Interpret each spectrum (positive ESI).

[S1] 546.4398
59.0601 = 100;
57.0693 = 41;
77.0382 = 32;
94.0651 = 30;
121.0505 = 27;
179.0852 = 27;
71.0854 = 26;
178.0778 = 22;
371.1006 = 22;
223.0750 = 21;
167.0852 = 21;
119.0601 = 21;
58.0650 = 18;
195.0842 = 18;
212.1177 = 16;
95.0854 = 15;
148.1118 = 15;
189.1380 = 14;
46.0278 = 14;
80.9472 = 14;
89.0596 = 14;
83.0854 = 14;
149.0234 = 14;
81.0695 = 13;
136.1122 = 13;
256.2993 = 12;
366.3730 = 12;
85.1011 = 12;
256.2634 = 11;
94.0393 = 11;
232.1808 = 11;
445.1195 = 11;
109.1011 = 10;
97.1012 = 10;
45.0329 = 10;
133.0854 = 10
Fragments with one fitting formula: 148.1118 C10H14N+, 136.1122 C9H14N+, 119.0601 C7H7N2+, 109.1011 C8H13+, 97.1012 C7H13+, 95.0854 C7H11+, 94.0651 C6H8N+, 89.0596 C4H9O2+, 85.1011 C6H13+, 83.0854 C6H11+, 81.0695 C6H9+, 77.0382 C6H5+, 71.0854 C5H11+, 59.0601 C2H7N2+, 58.0650 C3H8N+. Observed at 1163 s.

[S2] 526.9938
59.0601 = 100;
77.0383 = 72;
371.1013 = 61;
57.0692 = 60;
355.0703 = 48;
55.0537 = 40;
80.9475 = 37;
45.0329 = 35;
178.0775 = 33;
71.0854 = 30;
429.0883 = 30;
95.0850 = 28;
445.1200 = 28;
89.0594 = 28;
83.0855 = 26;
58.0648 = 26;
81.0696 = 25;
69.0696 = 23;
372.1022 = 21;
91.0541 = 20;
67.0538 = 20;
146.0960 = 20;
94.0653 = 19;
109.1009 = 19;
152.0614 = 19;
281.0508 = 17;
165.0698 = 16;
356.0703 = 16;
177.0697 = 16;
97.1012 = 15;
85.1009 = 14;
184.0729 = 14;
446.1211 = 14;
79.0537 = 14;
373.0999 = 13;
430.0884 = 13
Fragments with one fitting formula: 109.1009 C8H13+, 97.1012 C7H13+, 94.0653 C6H8N+, 91.0541 C7H7+, 89.0594 C4H9O2+, 85.1009 C6H13+, 83.0855 C6H11+, 81.0696 C6H9+, 77.0383 C6H5+, 71.0854 C5H11+, 69.0696 C5H9+, 59.0601 C2H7N2+, 58.0648 C3H8N+. Often a marker: 91.0541 (benzyl or tropylium), 89.0594 (polyethylene glycol unit); isomers are possible. Observed at 1165 s.

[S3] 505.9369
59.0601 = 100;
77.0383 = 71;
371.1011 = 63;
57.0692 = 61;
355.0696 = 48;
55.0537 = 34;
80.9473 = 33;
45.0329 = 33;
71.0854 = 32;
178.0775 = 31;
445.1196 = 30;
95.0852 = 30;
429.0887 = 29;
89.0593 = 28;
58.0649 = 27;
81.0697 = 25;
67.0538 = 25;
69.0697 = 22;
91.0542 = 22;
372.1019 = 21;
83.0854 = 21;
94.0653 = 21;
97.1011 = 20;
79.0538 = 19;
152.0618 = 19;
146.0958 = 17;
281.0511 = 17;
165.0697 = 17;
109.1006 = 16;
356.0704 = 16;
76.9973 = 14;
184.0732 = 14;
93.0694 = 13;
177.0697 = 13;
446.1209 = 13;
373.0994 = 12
Fragments with one fitting formula: 97.1011 C7H13+, 95.0852 C7H11+, 94.0653 C6H8N+, 91.0542 C7H7+, 89.0593 C4H9O2+, 83.0854 C6H11+, 81.0697 C6H9+, 79.0538 C6H7+, 77.0383 C6H5+, 71.0854 C5H11+, 69.0697 C5H9+, 59.0601 C2H7N2+, 58.0649 C3H8N+. Often a marker: 91.0542 (benzyl or tropylium), 89.0593 (polyethylene glycol unit); isomers are possible. Observed at 1165 s.

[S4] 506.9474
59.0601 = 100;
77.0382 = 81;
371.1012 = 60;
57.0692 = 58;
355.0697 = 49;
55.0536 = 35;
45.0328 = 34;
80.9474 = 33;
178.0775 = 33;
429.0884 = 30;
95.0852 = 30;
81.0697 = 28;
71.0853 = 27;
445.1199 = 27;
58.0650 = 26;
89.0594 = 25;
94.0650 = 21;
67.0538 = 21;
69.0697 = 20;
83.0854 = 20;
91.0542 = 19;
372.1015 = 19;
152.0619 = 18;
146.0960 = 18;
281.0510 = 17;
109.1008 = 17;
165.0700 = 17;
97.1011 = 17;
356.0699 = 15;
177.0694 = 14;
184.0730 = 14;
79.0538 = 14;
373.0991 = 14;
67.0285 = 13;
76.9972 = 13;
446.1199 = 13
Fragments with one fitting formula: 109.1008 C8H13+, 97.1011 C7H13+, 95.0852 C7H11+, 94.0650 C6H8N+, 91.0542 C7H7+, 89.0594 C4H9O2+, 83.0854 C6H11+, 81.0697 C6H9+, 77.0382 C6H5+, 71.0853 C5H11+, 69.0697 C5H9+, 59.0601 C2H7N2+, 58.0650 C3H8N+. Often a marker: 91.0542 (benzyl or tropylium), 89.0594 (polyethylene glycol unit); isomers are possible. Observed at 1166 s.

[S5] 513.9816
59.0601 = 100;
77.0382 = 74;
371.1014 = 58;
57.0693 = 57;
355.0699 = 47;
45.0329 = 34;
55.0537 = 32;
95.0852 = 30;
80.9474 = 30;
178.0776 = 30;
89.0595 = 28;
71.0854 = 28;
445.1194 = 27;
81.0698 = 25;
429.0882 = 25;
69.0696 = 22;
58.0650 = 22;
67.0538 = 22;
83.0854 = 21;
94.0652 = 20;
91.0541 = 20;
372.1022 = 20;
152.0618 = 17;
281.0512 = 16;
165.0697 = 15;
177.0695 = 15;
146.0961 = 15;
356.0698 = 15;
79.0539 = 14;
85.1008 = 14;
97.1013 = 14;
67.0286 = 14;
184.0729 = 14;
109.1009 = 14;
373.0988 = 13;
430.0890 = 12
Fragments with one fitting formula: 109.1009 C8H13+, 97.1013 C7H13+, 95.0852 C7H11+, 94.0652 C6H8N+, 91.0541 C7H7+, 89.0595 C4H9O2+, 85.1008 C6H13+, 83.0854 C6H11+, 81.0698 C6H9+, 79.0539 C6H7+, 77.0382 C6H5+, 71.0854 C5H11+, 69.0696 C5H9+, 59.0601 C2H7N2+, 58.0650 C3H8N+. Often a marker: 91.0541 (benzyl or tropylium), 89.0595 (polyethylene glycol unit); isomers are possible. Observed at 1167 s.

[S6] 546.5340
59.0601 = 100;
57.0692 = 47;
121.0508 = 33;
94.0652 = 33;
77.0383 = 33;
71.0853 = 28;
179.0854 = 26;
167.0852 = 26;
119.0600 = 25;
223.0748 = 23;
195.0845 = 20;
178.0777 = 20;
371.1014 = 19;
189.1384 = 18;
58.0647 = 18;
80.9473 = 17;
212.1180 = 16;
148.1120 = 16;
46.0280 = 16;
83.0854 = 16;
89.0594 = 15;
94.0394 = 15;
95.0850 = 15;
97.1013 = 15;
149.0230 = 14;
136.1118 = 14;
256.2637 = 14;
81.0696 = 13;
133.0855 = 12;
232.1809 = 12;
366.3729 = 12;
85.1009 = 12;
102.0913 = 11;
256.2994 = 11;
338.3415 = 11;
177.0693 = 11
Fragments with one fitting formula: 149.0230 C8H5O3+, 148.1120 C10H14N+, 136.1118 C9H14N+, 119.0600 C7H7N2+, 102.0913 C5H12NO+, 97.1013 C7H13+, 94.0652 C6H8N+, 89.0594 C4H9O2+, 85.1009 C6H13+, 83.0854 C6H11+, 81.0696 C6H9+, 77.0383 C6H5+, 71.0853 C5H11+, 59.0601 C2H7N2+, 58.0647 C3H8N+. Often a marker: 89.0594 (polyethylene glycol unit); isomers are possible. Observed at 1167 s.

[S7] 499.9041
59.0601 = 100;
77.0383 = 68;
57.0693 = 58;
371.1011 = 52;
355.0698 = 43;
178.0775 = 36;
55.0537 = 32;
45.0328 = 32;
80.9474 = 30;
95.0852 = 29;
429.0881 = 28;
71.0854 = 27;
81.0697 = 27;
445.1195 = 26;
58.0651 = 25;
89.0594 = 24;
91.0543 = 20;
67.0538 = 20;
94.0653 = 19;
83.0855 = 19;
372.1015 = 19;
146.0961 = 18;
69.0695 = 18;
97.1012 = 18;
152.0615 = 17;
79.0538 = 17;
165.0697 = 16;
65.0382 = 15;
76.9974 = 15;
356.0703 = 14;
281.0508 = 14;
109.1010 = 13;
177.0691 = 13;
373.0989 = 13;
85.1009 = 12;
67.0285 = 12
Fragments with one fitting formula: 109.1010 C8H13+, 97.1012 C7H13+, 95.0852 C7H11+, 94.0653 C6H8N+, 91.0543 C7H7+, 89.0594 C4H9O2+, 85.1009 C6H13+, 83.0855 C6H11+, 81.0697 C6H9+, 77.0383 C6H5+, 71.0854 C5H11+, 69.0695 C5H9+, 67.0538 C5H7+, 65.0382 C5H5+, 59.0601 C2H7N2+, 58.0651 C3H8N+. Often a marker: 91.0543 (benzyl or tropylium), 89.0594 (polyethylene glycol unit); isomers are possible. Observed at 1168 s.

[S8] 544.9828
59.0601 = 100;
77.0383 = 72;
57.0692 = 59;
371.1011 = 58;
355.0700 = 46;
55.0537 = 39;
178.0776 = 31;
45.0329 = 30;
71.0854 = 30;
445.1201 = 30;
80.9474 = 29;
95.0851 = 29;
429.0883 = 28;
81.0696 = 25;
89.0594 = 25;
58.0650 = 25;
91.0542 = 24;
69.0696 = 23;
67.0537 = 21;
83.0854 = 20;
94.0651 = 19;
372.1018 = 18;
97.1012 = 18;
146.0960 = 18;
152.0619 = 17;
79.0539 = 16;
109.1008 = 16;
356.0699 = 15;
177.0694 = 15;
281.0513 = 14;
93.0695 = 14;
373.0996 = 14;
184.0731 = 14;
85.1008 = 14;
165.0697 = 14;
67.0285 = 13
Fragments with one fitting formula: 97.1012 C7H13+, 94.0651 C6H8N+, 93.0695 C7H9+, 91.0542 C7H7+, 89.0594 C4H9O2+, 85.1008 C6H13+, 83.0854 C6H11+, 81.0696 C6H9+, 79.0539 C6H7+, 77.0383 C6H5+, 71.0854 C5H11+, 69.0696 C5H9+, 59.0601 C2H7N2+, 58.0650 C3H8N+. Often a marker: 91.0542 (benzyl or tropylium), 89.0594 (polyethylene glycol unit); isomers are possible. Observed at 1168 s.

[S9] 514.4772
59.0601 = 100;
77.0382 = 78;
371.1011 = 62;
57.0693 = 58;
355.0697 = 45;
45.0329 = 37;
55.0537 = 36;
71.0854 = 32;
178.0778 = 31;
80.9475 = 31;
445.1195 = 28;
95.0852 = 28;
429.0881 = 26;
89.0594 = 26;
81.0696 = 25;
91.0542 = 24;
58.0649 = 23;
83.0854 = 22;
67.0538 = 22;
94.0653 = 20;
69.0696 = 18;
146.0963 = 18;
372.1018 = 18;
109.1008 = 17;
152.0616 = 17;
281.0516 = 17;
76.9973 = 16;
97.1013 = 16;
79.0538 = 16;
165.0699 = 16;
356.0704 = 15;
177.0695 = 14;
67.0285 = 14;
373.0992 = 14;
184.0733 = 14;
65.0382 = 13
Fragments with one fitting formula: 109.1008 C8H13+, 97.1013 C7H13+, 95.0852 C7H11+, 94.0653 C6H8N+, 91.0542 C7H7+, 89.0594 C4H9O2+, 83.0854 C6H11+, 81.0696 C6H9+, 79.0538 C6H7+, 77.0382 C6H5+, 71.0854 C5H11+, 69.0696 C5H9+, 67.0538 C5H7+, 65.0382 C5H5+, 59.0601 C2H7N2+, 58.0649 C3H8N+. Often a marker: 91.0542 (benzyl or tropylium), 89.0594 (polyethylene glycol unit); isomers are possible. Observed at 1170 s.

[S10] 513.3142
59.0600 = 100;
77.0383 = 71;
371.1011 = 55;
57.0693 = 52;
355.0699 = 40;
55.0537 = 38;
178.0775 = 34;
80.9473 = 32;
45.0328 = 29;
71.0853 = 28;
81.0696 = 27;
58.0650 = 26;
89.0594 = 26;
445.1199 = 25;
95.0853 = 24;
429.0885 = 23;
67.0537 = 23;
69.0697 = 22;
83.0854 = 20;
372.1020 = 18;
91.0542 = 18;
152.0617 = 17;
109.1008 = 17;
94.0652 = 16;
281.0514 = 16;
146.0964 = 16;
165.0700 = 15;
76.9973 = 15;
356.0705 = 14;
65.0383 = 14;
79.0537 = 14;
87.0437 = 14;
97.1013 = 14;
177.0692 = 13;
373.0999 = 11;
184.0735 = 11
Fragments with one fitting formula: 97.1013 C7H13+, 95.0853 C7H11+, 94.0652 C6H8N+, 91.0542 C7H7+, 89.0594 C4H9O2+, 87.0437 C4H7O2+, 83.0854 C6H11+, 81.0696 C6H9+, 77.0383 C6H5+, 71.0853 C5H11+, 69.0697 C5H9+, 65.0383 C5H5+, 59.0600 C2H7N2+, 58.0650 C3H8N+. Often a marker: 91.0542 (benzyl or tropylium), 89.0594 (polyethylene glycol unit); isomers are possible. Observed at 1171 s.

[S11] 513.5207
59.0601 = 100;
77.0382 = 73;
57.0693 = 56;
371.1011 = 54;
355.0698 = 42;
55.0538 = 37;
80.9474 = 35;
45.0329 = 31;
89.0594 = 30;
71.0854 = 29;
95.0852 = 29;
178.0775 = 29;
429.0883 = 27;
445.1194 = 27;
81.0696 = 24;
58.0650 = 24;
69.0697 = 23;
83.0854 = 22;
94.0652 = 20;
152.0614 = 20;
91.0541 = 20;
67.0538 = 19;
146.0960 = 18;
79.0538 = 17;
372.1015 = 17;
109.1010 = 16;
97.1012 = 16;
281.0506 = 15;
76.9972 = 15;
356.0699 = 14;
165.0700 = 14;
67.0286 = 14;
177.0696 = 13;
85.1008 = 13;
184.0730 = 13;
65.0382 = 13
Fragments with one fitting formula: 109.1010 C8H13+, 97.1012 C7H13+, 95.0852 C7H11+, 94.0652 C6H8N+, 91.0541 C7H7+, 89.0594 C4H9O2+, 85.1008 C6H13+, 83.0854 C6H11+, 81.0696 C6H9+, 79.0538 C6H7+, 77.0382 C6H5+, 71.0854 C5H11+, 69.0697 C5H9+, 65.0382 C5H5+, 59.0601 C2H7N2+, 58.0650 C3H8N+, 55.0538 C4H7+. Often a marker: 91.0541 (benzyl or tropylium), 89.0594 (polyethylene glycol unit); isomers are possible. Observed at 1172 s.

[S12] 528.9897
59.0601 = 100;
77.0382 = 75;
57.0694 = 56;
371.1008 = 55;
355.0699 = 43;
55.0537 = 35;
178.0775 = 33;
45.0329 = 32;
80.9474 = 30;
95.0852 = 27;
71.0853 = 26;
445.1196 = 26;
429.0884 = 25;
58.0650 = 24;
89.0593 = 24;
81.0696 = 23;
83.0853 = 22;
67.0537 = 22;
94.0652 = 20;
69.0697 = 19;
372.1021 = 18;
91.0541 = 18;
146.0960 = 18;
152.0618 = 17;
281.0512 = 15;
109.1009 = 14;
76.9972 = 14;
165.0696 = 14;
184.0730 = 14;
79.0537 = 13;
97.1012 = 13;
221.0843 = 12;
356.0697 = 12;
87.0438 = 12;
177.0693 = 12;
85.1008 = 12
Fragments with one fitting formula: 109.1009 C8H13+, 97.1012 C7H13+, 95.0852 C7H11+, 94.0652 C6H8N+, 91.0541 C7H7+, 89.0593 C4H9O2+, 87.0438 C4H7O2+, 83.0853 C6H11+, 81.0696 C6H9+, 77.0382 C6H5+, 71.0853 C5H11+, 69.0697 C5H9+, 59.0601 C2H7N2+, 58.0650 C3H8N+. Often a marker: 91.0541 (benzyl or tropylium), 89.0593 (polyethylene glycol unit); isomers are possible. Observed at 1172 s.

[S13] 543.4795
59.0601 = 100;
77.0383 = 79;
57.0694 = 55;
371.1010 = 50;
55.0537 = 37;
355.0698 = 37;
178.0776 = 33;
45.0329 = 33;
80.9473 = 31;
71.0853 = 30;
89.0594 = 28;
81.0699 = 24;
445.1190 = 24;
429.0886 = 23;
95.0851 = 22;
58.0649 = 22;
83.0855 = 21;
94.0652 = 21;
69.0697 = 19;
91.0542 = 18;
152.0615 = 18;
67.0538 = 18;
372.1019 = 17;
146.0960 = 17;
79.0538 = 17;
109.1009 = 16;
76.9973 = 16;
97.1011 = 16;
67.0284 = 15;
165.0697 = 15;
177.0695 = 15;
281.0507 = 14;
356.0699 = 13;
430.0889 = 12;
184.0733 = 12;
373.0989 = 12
Fragments with one fitting formula: 109.1009 C8H13+, 97.1011 C7H13+, 94.0652 C6H8N+, 91.0542 C7H7+, 89.0594 C4H9O2+, 83.0855 C6H11+, 81.0699 C6H9+, 79.0538 C6H7+, 77.0383 C6H5+, 71.0853 C5H11+, 69.0697 C5H9+, 59.0601 C2H7N2+, 58.0649 C3H8N+. Often a marker: 91.0542 (benzyl or tropylium), 89.0594 (polyethylene glycol unit); isomers are possible. Observed at 1173 s.

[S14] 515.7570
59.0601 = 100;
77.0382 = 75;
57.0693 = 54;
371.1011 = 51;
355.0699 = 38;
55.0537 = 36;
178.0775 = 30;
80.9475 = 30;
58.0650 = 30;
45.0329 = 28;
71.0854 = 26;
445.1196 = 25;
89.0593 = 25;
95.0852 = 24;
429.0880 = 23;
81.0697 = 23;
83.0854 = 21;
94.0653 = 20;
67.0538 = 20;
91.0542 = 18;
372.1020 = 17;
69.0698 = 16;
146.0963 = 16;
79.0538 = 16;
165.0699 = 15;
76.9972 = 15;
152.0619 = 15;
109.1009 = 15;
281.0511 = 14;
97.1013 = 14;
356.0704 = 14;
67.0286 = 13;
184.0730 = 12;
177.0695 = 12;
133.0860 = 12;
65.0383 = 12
Fragments with one fitting formula: 133.0860 C6H13O3+, 109.1009 C8H13+, 97.1013 C7H13+, 95.0852 C7H11+, 94.0653 C6H8N+, 91.0542 C7H7+, 89.0593 C4H9O2+, 83.0854 C6H11+, 81.0697 C6H9+, 79.0538 C6H7+, 77.0382 C6H5+, 71.0854 C5H11+, 69.0698 C5H9+, 67.0286 C3H3N2+, 65.0383 C5H5+, 59.0601 C2H7N2+, 58.0650 C3H8N+. Often a marker: 91.0542 (benzyl or tropylium), 89.0593 (polyethylene glycol unit); isomers are possible. Observed at 1174 s.

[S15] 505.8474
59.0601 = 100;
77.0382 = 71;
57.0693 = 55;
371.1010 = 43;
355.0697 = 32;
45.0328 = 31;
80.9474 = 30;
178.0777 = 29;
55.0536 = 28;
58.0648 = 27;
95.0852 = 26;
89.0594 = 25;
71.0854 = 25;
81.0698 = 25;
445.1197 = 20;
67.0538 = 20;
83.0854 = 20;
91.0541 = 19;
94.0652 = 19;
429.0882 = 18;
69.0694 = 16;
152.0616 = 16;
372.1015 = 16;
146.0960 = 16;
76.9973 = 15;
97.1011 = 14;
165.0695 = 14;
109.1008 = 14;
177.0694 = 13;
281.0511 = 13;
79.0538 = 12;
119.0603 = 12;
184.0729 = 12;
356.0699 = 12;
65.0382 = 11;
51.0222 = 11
Fragments with one fitting formula: 119.0603 C7H7N2+, 97.1011 C7H13+, 95.0852 C7H11+, 94.0652 C6H8N+, 91.0541 C7H7+, 89.0594 C4H9O2+, 83.0854 C6H11+, 81.0698 C6H9+, 77.0382 C6H5+, 71.0854 C5H11+, 65.0382 C5H5+, 59.0601 C2H7N2+, 58.0648 C3H8N+. Often a marker: 91.0541 (benzyl or tropylium), 89.0594 (polyethylene glycol unit); isomers are possible. Observed at 1176 s.

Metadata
Source given for the study: Water
Study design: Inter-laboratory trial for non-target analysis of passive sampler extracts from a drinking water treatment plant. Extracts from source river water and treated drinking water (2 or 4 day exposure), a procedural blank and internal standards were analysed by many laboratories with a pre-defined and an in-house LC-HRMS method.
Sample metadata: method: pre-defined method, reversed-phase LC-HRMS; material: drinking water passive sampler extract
